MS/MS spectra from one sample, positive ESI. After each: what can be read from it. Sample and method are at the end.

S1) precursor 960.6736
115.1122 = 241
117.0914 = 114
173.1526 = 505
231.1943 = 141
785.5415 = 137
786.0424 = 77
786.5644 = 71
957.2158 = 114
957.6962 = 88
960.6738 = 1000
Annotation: Small ions: 117.0914 C6H13O2+, 115.1122 C7H15O+. Eluted at 9.5 min.

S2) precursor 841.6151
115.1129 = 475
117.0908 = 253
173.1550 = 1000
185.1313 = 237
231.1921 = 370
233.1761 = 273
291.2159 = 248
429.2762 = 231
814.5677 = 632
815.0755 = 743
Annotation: Not annotated. Eluted at 9.7 min.

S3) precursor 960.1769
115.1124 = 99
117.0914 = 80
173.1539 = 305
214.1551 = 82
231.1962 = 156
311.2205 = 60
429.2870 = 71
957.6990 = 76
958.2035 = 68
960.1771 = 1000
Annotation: Small ions: 117.0914 C6H13O2+, 115.1124 C7H15O+. Eluted at 9.7 min.

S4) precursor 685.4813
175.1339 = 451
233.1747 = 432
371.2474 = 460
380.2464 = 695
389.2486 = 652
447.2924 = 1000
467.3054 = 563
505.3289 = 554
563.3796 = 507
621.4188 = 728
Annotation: Unassigned. Eluted at 9.7 min.

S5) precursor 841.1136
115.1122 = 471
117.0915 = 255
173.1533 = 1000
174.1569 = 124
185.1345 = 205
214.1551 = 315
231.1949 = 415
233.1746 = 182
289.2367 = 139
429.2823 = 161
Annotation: Small ions: 117.0915 C6H13O2+, 115.1122 C7H15O+. Eluted at 9.8 min.

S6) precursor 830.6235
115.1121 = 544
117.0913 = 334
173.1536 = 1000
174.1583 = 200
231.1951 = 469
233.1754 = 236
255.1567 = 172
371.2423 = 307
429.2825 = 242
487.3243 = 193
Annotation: Small ions: 117.0913 C6H13O2+, 115.1121 C7H15O+. Eluted at 9.9 min.

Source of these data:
Sample origin: Homo sapiens
MS platform: maXis
Study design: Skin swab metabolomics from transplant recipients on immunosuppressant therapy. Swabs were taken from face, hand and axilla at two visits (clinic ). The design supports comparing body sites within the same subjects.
Preparation in this study: Skin sampled with 50% ethanol-soaked cotton swabs, extracted with 100% methanol, internal standards sulfamethizole and sulfachloropyridazine; reverse-phase C18 LC-MS, ESI positive, maXis Impact HD.
Sample: extract: methanol 100%; method: reverse phase C18, ESI positive, maXis Impact HD; treatment: immunosuppressant therapy after organ transplant; time: clinic visit; clinical group: transplant recipients, chronic illness; material: axilla skin swab; side: Left
Title: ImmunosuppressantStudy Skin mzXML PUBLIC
